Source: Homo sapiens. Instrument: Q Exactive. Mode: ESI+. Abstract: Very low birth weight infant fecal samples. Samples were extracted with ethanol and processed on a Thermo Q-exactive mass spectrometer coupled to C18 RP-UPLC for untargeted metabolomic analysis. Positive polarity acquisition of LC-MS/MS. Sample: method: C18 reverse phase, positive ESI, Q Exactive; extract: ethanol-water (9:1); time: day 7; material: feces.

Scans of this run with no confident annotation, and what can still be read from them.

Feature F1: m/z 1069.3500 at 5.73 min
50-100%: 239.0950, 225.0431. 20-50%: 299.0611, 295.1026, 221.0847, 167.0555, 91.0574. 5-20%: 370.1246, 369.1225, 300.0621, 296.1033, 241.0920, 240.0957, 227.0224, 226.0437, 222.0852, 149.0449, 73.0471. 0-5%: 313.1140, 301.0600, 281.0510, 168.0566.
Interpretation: Likely siloxane background ion. Confidence 0.95.

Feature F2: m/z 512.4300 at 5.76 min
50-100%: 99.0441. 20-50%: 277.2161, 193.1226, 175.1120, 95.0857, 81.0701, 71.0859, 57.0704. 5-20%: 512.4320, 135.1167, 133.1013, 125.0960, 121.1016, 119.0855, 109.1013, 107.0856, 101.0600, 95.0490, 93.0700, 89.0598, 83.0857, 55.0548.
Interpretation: C30H58NO5+; most likely C30H54O5 as [M+NH4]+. No structure assigned. This scan alone may not settle the call. Confidence 0.70.
Assigned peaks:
55.0548 C4H7+
57.0704 C4H9+
71.0859 C5H11+
81.0701 C6H9+
83.0857 C6H11+
93.0700 C7H9+
95.0490 C6H7O+
95.0857 C7H11+
99.0441 C5H7O2+
101.0600 C5H9O2+
107.0856 C8H11+
109.1013 C8H13+
119.0855 C9H11+
121.1016 C9H13+
125.0960 C8H13O+
133.1013 C10H13+
135.1167 C10H15+
175.1120 C12H15O+
193.1226 C12H17O2+
277.2161 C18H29O2+
512.4320 C30H58NO5+ (precursor)

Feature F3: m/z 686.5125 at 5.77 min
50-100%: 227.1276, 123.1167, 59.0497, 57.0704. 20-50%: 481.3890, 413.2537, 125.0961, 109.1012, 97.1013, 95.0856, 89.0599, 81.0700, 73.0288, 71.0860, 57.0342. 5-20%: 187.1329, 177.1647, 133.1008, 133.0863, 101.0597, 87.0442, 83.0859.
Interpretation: Low-mass fragments fit 133.1008 C10H13+, 133.0863 C6H13O3+, 123.1167 C9H15+, 109.1012 C8H13+, 97.1013 C7H13+, 95.0856 C7H11+, 89.0599 C4H9O2+, 87.0442 C4H7O2+, 83.0859 C6H11+, 81.0700 C6H9+, 73.0288 C3H5O2+, 71.0860 C5H11+, 59.0497 C3H7O+, 57.0704 C4H9+, 57.0342 C3H5O+. Commonly read as 133.0863 (polyethylene glycol unit), 89.0599 (polyethylene glycol unit), though other structures fit.
